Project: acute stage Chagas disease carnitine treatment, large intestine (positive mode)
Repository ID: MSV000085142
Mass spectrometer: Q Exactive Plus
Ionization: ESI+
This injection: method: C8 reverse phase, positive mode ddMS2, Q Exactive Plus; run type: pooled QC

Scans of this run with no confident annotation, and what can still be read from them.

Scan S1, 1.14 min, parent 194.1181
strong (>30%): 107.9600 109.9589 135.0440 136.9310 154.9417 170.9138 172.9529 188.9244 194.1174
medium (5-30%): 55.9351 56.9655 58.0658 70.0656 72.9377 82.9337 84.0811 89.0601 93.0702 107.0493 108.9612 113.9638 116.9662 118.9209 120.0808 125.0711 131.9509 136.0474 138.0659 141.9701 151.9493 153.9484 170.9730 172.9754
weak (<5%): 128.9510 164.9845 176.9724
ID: Ion C11H16NO2+, likely [M+H]+ of C11H15NO2; structure open. Much of the strong signal is not assigned to this ion.

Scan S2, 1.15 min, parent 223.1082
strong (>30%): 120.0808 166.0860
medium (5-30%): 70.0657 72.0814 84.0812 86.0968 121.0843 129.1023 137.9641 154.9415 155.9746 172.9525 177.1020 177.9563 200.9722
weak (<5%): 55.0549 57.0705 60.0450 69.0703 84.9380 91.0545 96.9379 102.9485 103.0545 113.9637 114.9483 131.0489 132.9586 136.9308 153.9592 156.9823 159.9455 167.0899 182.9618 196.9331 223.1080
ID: [M+H]+ of C11H14N2O3; probably Glycyl-phenylalanine, NCC(=O)NC(Cc1ccccc1)C(=O)O or a near isomer. Class: Carboxylic acids and derivatives. (p = 0.84).
Possible structures for C11H14N2O3 [M+H]+ (probability): Glycyl-phenylalanine, NCC(=O)NC(Cc1ccccc1)C(=O)O 84%; not listed 16%
Fragment ions: 70.0657 C4H8N+ loss of C7H7NO3; 72.0814 C4H10N+ loss of C7H5NO3; 84.0812 C5H10N+ loss of C6H5NO3; 86.0968 C5H12N+ loss of C6H3NO3; 120.0808 C8H10N+ loss of C3H5NO3; 166.0860 C9H12NO2+ loss of C2H3NO; 177.1020 C10H13N2O+ loss of CH2O2; 223.1080 precursor

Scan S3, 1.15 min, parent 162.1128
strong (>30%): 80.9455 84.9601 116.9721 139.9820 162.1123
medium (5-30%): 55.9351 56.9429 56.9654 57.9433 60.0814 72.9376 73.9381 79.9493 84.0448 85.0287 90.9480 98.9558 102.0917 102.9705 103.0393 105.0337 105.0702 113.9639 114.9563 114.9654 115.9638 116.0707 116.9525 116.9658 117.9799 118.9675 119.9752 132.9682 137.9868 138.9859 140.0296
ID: Ion formula probably C7H16NO3+. Much of the strong signal is not assigned to this ion.

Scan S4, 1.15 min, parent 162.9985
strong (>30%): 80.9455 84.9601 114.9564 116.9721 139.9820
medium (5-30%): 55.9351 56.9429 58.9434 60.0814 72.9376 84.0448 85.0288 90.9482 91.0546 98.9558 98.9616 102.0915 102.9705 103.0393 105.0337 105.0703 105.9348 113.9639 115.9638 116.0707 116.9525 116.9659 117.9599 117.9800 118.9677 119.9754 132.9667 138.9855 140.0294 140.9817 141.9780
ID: Reads as inorganic or metal-containing ion. (p = 0.80)

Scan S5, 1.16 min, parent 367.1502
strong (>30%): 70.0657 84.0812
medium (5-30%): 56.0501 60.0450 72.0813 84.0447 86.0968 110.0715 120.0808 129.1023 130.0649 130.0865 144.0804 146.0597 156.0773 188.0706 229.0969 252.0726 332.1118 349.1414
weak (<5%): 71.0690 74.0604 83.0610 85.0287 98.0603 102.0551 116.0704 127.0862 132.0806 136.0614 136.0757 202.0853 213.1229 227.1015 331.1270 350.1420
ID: Ion formula probably C17H23N2O7+. This spectrum alone may not be enough to confirm it. (p = 0.60).
Fragment ions: 56.0501 C3H6N+; 60.0450 C2H6NO+; 70.0657 C4H8N+; 72.0813 C4H10N+; 84.0447 C4H6NO+; 84.0812 C5H10N+; 86.0968 C5H12N+; 120.0808 C8H10N+; 129.1023 C6H13N2O+; 130.0649 C9H8N+; 130.0865 C6H12NO2+; 144.0804 C10H10N+; 146.0597 C9H8NO+; 188.0706 C11H10NO2+ loss of C6H13NO5; 229.0969 C13H13N2O2+ loss of C4H10O5; 332.1118 C17H18NO6+ loss of H2O + NH3; 349.1414 C17H21N2O6+ loss of H2O

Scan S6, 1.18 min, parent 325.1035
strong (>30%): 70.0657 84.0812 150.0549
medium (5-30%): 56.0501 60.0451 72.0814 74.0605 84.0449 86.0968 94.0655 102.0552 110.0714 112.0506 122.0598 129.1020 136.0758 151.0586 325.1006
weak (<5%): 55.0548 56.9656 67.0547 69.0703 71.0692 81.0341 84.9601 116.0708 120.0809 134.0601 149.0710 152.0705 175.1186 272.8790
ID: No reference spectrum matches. No formula scored well. Fragments with one fitting formula: 112.0506 C4H6N3O+, 110.0714 C5H8N3+, 102.0552 C4H8NO2+, 94.0655 C6H8N+, 86.0968 C5H12N+, 84.0812 C5H10N+, 84.0449 C4H6NO+, 74.0605 C3H8NO+, 72.0814 C4H10N+, 70.0657 C4H8N+, 60.0451 C2H6NO+, 56.0501 C3H6N+. Possible markers: 86.0968 (leucine or isoleucine immonium), 84.0812 (lysine or pipecolate immonium), 84.0449 (glutamate or glutamine fragment).

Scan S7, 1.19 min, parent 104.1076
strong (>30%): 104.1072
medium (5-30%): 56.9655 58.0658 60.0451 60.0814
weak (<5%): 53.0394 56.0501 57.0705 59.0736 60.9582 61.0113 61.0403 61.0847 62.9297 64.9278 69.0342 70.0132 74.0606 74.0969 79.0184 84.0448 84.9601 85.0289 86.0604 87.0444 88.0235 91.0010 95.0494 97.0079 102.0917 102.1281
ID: Ion formula probably C5H14NO+. (p = 0.83).
Fragment ions: 53.0394 C4H5+ loss of CH9NO; 57.0705 C4H9+ loss of CH5NO; 58.0658 C3H8N+ loss of C2H6O; 60.0451 C2H6NO+ loss of C3H8; 60.0814 C3H10N+ loss of C2H4O; 104.1072 precursor

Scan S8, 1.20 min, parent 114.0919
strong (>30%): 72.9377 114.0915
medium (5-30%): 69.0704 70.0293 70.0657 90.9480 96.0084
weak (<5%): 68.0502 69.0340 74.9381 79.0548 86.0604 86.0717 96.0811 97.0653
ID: Ion C6H12NO+, likely [M+H]+ of C6H11NO; structure open.

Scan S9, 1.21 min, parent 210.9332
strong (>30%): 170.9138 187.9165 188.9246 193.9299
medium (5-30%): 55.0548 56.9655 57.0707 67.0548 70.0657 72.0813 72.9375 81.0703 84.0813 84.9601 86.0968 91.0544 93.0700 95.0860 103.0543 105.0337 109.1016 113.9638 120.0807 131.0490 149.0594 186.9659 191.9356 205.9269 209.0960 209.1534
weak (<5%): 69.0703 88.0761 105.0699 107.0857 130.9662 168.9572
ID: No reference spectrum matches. No formula scored well.

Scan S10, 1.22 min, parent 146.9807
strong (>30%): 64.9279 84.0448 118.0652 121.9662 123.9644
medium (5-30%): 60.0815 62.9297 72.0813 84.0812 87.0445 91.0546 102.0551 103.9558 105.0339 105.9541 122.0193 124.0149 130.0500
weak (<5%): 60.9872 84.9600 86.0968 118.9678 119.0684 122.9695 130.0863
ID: Reads as inorganic or metal-containing ion. A better scan would help confirm this. (p = 0.76)

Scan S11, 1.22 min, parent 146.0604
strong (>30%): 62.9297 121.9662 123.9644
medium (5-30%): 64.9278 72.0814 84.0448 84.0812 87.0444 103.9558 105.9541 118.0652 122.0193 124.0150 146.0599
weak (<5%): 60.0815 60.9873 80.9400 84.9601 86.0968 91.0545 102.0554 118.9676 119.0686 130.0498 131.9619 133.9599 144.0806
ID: The ion is C9H8NO+. Possibly formed in the source. Much of the strong signal is not assigned to this ion.

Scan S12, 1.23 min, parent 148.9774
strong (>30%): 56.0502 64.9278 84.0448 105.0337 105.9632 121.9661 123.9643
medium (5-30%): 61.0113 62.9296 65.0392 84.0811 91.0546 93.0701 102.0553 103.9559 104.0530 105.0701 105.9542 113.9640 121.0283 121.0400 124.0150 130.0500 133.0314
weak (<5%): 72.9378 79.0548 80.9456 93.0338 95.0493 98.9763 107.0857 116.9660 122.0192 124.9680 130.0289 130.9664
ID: Reads as inorganic or metal-containing ion. A better scan would help confirm this. (p = 0.78)

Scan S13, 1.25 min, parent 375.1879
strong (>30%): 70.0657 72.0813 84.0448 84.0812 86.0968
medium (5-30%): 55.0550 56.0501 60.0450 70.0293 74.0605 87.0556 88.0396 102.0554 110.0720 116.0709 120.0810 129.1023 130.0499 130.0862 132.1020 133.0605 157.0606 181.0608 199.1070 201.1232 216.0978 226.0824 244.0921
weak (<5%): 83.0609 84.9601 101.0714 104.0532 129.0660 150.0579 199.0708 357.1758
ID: Ion C15H27N4O7+, likely [M+H]+ of C15H26N4O7; structure open. (p = 0.80).
Possible structures for C15H26N4O7 [M+H]+ (probability): Gln-Asp-Ile, CCC(C)C(NC(=O)C(CC(=O)O)NC(=O)C(N)CCC(N)=O)C(=O)O 7%; Asn-Glu-Ile, CCC(C)C(NC(=O)C(CCC(=O)O)NC(=O)C(N)CC(N)=O)C(=O)O 3%; not listed 90%
Fragment ions: 55.0550 C4H7+; 56.0501 C3H6N+; 60.0450 C2H6NO+; 70.0293 C3H4NO+; 70.0657 C4H8N+; 72.0813 C4H10N+; 74.0605 C3H8NO+; 84.0448 C4H6NO+; 84.0812 C5H10N+; 86.0968 C5H12N+; 87.0556 C3H7N2O+; 88.0396 C3H6NO2+; 102.0554 C4H8NO2+; 110.0720 C5H8N3+; 116.0709 C5H10NO2+; 120.0810 C8H10N+; 129.1023 C6H13N2O+; 130.0499 C5H8NO3+; 130.0862 C6H12NO2+; 132.1020 C6H14NO2+; 133.0605 C4H9N2O3+; 157.0606 C6H9N2O3+; 181.0608 C8H9N2O3+ loss of C7H18N2O4; 201.1232 C9H17N2O3+ loss of C6H10N2O4; 216.0978 C8H14N3O4+ loss of C7H13NO3; 226.0824 C9H12N3O4+ loss of C6H15NO3; 244.0921 C9H14N3O5+ loss of C6H13NO2; 357.1758 C15H25N4O6+ loss of H2O

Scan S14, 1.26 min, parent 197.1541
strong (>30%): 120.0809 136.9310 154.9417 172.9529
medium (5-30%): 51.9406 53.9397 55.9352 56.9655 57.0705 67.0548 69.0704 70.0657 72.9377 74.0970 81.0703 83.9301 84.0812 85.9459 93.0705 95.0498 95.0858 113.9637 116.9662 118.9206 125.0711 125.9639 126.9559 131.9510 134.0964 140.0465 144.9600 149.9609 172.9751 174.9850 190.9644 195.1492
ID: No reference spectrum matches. No formula scored well. Fragments with one fitting formula: 95.0858 C7H11+, 95.0498 C6H7O+, 93.0705 C7H9+, 81.0703 C6H9+, 74.0970 C4H12N+, 69.0704 C5H9+, 67.0548 C5H7+, 57.0705 C4H9+.

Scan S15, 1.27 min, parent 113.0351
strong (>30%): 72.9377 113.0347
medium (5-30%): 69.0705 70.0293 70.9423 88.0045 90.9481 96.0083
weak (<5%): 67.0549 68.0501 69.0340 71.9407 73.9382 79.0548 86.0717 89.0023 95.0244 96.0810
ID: The ion is C4H5N2O2+. A better scan would help confirm this. Much of the strong signal is not assigned to this ion.
